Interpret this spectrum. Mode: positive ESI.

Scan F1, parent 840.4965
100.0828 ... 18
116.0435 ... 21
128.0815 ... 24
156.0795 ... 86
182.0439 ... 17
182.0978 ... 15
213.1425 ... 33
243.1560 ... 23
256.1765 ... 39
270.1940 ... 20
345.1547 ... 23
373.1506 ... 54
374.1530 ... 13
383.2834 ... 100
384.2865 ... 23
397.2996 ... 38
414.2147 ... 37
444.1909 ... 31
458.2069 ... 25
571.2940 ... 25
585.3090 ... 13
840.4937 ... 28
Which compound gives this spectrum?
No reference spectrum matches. No confident formula. Small ions: 128.0815 C5H10N3O+. RT = 203 s

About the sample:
Organism: Moorena bouillonii
MS platform: impact HD
Study design: Crude extracts of field-collected -cultured Moorena bouillonii and related Lyngbya cyanobacteria from many tropical sites were profiled by LC-MS/MS for molecular networking. Samples include QC and analysis blanks; sites include shrimp-associated and non-associated collections.
Latitude and longitude as deposited: 13.65 N, 144.85 E
Shrimp association: shrimp
Material: cyanobacterial biomass
Extract: dichloromethane-methanol (2:1)
Setting: Guam
Dataset: Moorena bouillonii extracts
MassIVE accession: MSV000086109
